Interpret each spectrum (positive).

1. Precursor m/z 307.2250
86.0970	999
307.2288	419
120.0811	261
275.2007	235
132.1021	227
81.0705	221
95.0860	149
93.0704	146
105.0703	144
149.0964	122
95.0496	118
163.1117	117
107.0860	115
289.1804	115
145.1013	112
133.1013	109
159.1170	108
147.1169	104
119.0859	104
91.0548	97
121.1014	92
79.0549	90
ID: By mass alone: 163.1117 C11H15O+, 159.1170 C12H15+, 147.1169 C11H15+, 145.1013 C11H13+, 133.1013 C10H13+, 121.1014 C9H13+, 107.0860 C8H11+, 105.0703 C8H9+, 95.0860 C7H11+, 95.0496 C6H7O+, 93.0704 C7H9+, 91.0548 C7H7+, 86.0970 C5H12N+, 81.0705 C6H9+, 79.0549 C6H7+. Retention time: 5.8 min.

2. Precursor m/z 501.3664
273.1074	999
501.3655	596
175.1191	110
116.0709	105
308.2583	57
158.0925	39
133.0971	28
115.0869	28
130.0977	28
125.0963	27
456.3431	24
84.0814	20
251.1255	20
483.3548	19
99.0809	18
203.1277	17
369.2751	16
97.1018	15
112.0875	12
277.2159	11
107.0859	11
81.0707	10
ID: Best ion formula, uncertain: C28H50N2NaO4+. Another ion of the same compound would help confirm this. Retention time: 5.8 min.

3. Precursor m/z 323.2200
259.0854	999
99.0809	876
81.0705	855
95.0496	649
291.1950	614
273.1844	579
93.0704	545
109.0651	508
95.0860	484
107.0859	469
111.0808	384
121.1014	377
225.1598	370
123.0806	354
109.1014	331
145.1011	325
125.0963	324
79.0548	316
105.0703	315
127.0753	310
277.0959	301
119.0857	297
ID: Composition C19H31O4+; not identified further. Estimated probability 1.00. Retention time: 5.9 min.
Peak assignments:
79.0548 C6H7+
81.0705 C6H9+
93.0704 C7H9+
95.0496 C6H7O+
95.0860 C7H11+
99.0809 C6H11O+
105.0703 C8H9+
107.0859 C8H11+
109.0651 C7H9O+
109.1014 C8H13+
111.0808 C7H11O+
119.0857 C9H11+
121.1014 C9H13+
123.0806 C8H11O+
125.0963 C8H13O+
127.0753 C7H11O2+
145.1011 C11H13+
273.1844 C18H25O2+ loss of CH6O2
291.1950 C18H27O3+ loss of CH4O

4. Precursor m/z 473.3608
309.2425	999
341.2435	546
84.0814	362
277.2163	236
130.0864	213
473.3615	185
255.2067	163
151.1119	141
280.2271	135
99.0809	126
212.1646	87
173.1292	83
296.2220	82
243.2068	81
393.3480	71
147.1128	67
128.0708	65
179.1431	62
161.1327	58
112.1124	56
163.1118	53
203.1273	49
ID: By mass alone: 163.1118 C11H15O+, 161.1327 C12H17+, 151.1119 C10H15O+, 147.1128 C6H15N2O2+, 130.0864 C6H12NO2+, 128.0708 C6H10NO2+, 112.1124 C7H14N+, 99.0809 C6H11O+, 84.0814 C5H10N+. Retention time: 6.0 min.

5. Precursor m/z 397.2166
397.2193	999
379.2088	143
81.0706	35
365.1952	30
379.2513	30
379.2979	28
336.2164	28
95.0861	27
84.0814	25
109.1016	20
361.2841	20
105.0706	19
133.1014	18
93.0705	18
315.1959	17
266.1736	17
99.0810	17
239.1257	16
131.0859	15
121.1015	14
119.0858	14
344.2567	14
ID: Formula candidates: C16H33N2O9+ (66% of fragment height). By mass alone: 133.1014 C10H13+, 131.0859 C10H11+, 121.1015 C9H13+, 119.0858 C9H11+, 109.1016 C8H13+, 105.0706 C8H9+, 99.0810 C6H11O+, 95.0861 C7H11+, 93.0705 C7H9+, 84.0814 C5H10N+, 81.0706 C6H9+. Retention time: 6.1 min.

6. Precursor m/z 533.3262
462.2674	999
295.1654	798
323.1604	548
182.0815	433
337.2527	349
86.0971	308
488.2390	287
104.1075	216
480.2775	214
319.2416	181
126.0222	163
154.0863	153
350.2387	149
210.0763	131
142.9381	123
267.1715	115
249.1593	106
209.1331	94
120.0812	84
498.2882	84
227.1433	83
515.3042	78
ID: [M+NH4]+ of C26H45NO7S; probably Taurocholic acid, CC(CCC(=O)NCCS(=O)(=O)O)C1CCC2C3C(O)CC4CC(O)CCC4(C)C3CC(O)C12C or a near isomer. Class: Steroids and steroid derivatives. Estimated probability 0.75. Retention time: 6.1 min.
Peak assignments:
86.0971 C5H12N+
104.1075 C5H14NO+
120.0812 C8H10N+
126.0222 C2H8NO3S+
154.0863 C8H12NO2+
182.0815 C9H12NO3+
210.0763 C10H12NO4+
227.1433 C16H19O+
249.1593 C14H21N2O2+
267.1715 C14H23N2O3+
295.1654 C15H23N2O4+
350.2387 C20H34N2OS+•
462.2674 C26H40NO4S+ loss of H9NO3
480.2775 C26H42NO5S+ loss of 2 H2O + NH3
498.2882 C26H44NO6S+ loss of H2O + NH3
Candidates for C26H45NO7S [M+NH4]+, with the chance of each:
Taurocholic acid, CC(CCC(=O)NCCS(=O)(=O)O)C1CCC2C3C(O)CC4CC(O)CCC4(C)C3CC(O)C12C 0.10
CC(CCC(=O)NCCS(=O)(=O)O)C1CCC2C3(O)CCC4CC(O)CCC4(C)C3CC(O)C12C 0.09
not listed 0.81

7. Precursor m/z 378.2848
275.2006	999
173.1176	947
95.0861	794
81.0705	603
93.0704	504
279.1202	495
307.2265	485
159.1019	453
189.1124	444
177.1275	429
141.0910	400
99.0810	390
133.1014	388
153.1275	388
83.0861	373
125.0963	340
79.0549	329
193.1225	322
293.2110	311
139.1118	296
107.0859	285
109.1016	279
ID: Best ion formula, uncertain: C19H40NO6+. Another ion of the same compound would help confirm this. Estimated probability 0.82. Retention time: 6.4 min.
Peak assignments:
79.0549 C6H7+
81.0705 C6H9+
83.0861 C6H11+
93.0704 C7H9+
95.0861 C7H11+
99.0810 C6H11O+
107.0859 C8H11+
109.1016 C8H13+
125.0963 C8H13O+
133.1014 C10H13+
139.1118 C9H15O+
141.0910 C8H13O2+
153.1275 C10H17O+
159.1019 C8H15O3+
173.1176 C9H17O3+
177.1275 C12H17O+
189.1124 C9H17O4+
193.1225 C12H17O2+
275.2006 C18H27O2+
293.2110 C18H29O3+ loss of CH11NO3
307.2265 C19H31O3+ loss of H9NO3

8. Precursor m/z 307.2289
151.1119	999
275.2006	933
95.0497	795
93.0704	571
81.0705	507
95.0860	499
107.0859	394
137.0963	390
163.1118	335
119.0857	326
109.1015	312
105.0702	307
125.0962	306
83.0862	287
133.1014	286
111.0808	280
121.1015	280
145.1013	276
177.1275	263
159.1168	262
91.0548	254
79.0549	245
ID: By mass alone: 137.0963 C9H13O+, 133.1014 C10H13+, 125.0962 C8H13O+, 121.1015 C9H13+, 119.0857 C9H11+, 111.0808 C7H11O+, 109.1015 C8H13+, 107.0859 C8H11+, 105.0702 C8H9+, 95.0860 C7H11+, 95.0497 C6H7O+, 93.0704 C7H9+, 91.0548 C7H7+, 83.0862 C6H11+, 81.0705 C6H9+, 79.0549 C6H7+. Retention time: 6.5 min.

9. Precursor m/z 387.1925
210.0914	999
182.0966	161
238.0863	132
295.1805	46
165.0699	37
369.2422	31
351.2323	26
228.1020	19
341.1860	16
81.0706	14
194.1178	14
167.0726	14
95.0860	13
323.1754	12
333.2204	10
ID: Formula candidates: C21H27N2O5+ (87% of fragment height). The first would be C21H26N2O5 as [M+H]+. Assuming C21H27N2O5+: peaks explained: 295.1805 C19H23N2O+, 238.0863 C15H12NO2+, 210.0914 C14H12NO+, 182.0966 C13H12N+. Retention time: 6.5 min.

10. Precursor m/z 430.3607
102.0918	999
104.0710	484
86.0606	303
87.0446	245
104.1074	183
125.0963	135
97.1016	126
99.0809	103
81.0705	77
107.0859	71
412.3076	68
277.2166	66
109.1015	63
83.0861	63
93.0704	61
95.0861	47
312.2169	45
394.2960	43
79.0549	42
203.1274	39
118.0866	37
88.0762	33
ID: By mass alone: 125.0963 C8H13O+, 109.1015 C8H13+, 107.0859 C8H11+, 104.1074 C5H14NO+, 104.0710 C4H10NO2+, 102.0918 C5H12NO+, 99.0809 C6H11O+, 97.1016 C7H13+, 93.0704 C7H9+, 87.0446 C4H7O2+, 86.0606 C4H8NO+, 83.0861 C6H11+, 81.0705 C6H9+. Retention time: 6.6 min.

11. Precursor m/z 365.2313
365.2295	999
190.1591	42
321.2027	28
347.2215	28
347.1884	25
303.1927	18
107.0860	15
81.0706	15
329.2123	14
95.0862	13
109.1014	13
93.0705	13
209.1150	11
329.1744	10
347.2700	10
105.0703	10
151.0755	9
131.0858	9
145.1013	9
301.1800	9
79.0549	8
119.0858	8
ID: Losses from the precursor: H2O to 347.2215. By mass alone: 145.1013 C11H13+, 131.0858 C10H11+, 119.0858 C9H11+, 109.1014 C8H13+, 107.0860 C8H11+, 105.0703 C8H9+, 95.0862 C7H11+, 93.0705 C7H9+, 81.0706 C6H9+, 79.0549 C6H7+. Retention time: 6.7 min.

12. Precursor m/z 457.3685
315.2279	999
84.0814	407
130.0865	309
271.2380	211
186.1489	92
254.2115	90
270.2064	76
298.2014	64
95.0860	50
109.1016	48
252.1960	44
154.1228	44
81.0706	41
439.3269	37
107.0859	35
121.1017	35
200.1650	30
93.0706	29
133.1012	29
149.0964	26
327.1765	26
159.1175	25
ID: By mass alone: 130.0865 C6H12NO2+, 95.0860 C7H11+, 84.0814 C5H10N+. Retention time: 6.8 min.

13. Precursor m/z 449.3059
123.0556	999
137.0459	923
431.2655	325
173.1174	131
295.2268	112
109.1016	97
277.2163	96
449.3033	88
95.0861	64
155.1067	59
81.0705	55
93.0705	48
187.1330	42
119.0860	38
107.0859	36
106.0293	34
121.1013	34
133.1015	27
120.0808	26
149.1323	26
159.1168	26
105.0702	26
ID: By mass alone: 173.1174 C9H17O3+, 155.1067 C9H15O2+, 137.0459 C5H5N4O+, 123.0556 C6H7N2O+, 109.1016 C8H13+, 95.0861 C7H11+, 81.0705 C6H9+. Retention time: 6.8 min.

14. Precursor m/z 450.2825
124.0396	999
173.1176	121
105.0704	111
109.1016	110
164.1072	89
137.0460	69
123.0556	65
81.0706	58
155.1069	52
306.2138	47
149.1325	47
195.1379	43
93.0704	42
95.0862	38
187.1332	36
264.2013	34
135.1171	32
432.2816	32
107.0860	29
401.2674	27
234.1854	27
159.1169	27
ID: By mass alone: 173.1176 C9H17O3+, 164.1072 C10H14NO+, 155.1069 C9H15O2+, 137.0460 C5H5N4O+, 124.0396 C6H6NO2+, 123.0556 C6H7N2O+, 109.1016 C8H13+, 105.0704 C8H9+, 81.0706 C6H9+. Retention time: 6.8 min.

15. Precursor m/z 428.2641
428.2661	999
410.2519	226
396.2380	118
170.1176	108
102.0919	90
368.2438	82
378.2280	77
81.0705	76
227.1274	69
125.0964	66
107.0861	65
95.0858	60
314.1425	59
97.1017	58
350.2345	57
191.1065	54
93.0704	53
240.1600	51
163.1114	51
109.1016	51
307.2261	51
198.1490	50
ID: Composition C22H38NO7+; not identified further. Estimated probability 0.96. Retention time: 7.0 min.
Peak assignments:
81.0705 C6H9+
93.0704 C7H9+
95.0858 C7H11+
97.1017 C7H13+
102.0919 C5H12NO+
107.0861 C8H11+
109.1016 C8H13+
125.0964 C8H13O+
163.1114 C11H15O+
170.1176 C9H16NO2+
191.1065 C12H15O2+
198.1490 C11H20NO2+
227.1274 C12H19O4+
240.1600 C13H22NO3+
307.2261 C19H31O3+
350.2345 C20H32NO4+ loss of C2H6O3
368.2438 C20H34NO5+ loss of C2H4O2
378.2280 C21H32NO5+ loss of CH6O2
396.2380 C21H34NO6+ loss of CH4O
428.2661 C22H38NO7+ (precursor)

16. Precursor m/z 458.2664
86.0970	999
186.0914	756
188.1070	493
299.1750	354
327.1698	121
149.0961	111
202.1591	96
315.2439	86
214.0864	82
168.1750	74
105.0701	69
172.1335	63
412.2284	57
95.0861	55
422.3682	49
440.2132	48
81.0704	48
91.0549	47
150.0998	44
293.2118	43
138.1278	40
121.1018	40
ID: By mass alone: 172.1335 C9H18NO2+, 168.1750 C11H22N+, 149.0961 C10H13O+, 105.0701 C8H9+, 95.0861 C7H11+, 86.0970 C5H12N+. Retention time: 7.1 min.

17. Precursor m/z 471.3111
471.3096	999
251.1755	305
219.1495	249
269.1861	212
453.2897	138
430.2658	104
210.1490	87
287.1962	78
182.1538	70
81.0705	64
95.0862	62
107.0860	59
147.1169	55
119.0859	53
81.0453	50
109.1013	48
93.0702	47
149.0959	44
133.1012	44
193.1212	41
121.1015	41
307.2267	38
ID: By mass alone: 147.1169 C11H15+, 133.1012 C10H13+, 121.1015 C9H13+, 119.0859 C9H11+, 109.1013 C8H13+, 107.0860 C8H11+, 95.0862 C7H11+, 93.0702 C7H9+, 81.0705 C6H9+, 81.0453 C4H5N2+. Retention time: 7.2 min.

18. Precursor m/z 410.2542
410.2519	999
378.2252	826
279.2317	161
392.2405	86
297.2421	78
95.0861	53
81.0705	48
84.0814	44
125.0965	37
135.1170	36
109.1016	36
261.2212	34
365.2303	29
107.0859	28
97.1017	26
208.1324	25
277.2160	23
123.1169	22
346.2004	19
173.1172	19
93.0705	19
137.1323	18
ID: By mass alone: 95.0861 C7H11+, 84.0814 C5H10N+, 81.0705 C6H9+. Retention time: 7.3 min.

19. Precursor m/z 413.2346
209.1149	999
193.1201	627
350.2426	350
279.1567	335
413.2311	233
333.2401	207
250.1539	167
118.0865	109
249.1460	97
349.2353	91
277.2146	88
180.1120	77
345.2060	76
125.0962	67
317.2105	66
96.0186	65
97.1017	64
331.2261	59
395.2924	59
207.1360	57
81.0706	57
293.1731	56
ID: By mass alone: 125.0962 C8H13O+, 118.0865 C5H12NO2+, 97.1017 C7H13+, 81.0706 C6H9+. Retention time: 7.4 min.

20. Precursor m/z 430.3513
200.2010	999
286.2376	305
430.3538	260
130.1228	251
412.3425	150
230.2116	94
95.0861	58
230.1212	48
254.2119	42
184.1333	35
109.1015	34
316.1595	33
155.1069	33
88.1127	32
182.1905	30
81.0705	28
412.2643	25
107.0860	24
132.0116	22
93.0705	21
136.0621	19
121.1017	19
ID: Best ion formula, uncertain: C24H48NO5+. This scan alone may not settle the call. Estimated probability 0.60. Retention time: 7.4 min.
Peak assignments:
95.0861 C7H11+
130.1228 C7H16NO+
200.2010 C12H26NO+
230.2116 C13H28NO2+
254.2119 C15H28NO2+
286.2376 C16H32NO3+
412.3425 C24H46NO4+ loss of H2O
430.3538 C24H48NO5+ (precursor)

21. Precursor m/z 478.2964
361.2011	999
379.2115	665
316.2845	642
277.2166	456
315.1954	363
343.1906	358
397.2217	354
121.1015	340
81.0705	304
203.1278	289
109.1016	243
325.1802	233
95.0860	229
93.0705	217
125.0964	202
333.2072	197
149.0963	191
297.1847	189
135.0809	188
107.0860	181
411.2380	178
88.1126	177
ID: By mass alone: 149.0963 C10H13O+, 135.0809 C9H11O+, 125.0964 C8H13O+, 121.1015 C9H13+, 109.1016 C8H13+, 107.0860 C8H11+, 95.0860 C7H11+, 93.0705 C7H9+, 88.1126 C5H14N+, 81.0705 C6H9+. Retention time: 7.5 min.

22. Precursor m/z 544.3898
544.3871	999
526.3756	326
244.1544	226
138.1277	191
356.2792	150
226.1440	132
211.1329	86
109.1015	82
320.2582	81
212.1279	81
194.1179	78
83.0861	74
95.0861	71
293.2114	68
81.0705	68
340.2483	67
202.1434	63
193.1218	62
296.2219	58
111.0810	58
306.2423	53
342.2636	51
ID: By mass alone: 138.1277 C9H16N+, 111.0810 C7H11O+, 109.1015 C8H13+, 95.0861 C7H11+, 83.0861 C6H11+, 81.0705 C6H9+. Retention time: 7.6 min.

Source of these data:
Organism or sample type: Mus musculus
MS platform: Q Exactive
Preparation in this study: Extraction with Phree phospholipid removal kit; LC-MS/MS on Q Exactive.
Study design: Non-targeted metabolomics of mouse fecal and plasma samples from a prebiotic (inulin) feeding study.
Sample: material: feces; extract: Phree phospholipid removal kit; treatment: inulin prebiotic
Project: Plasma and Fecal Samples
Tags: metabolomics, plasma
MassIVE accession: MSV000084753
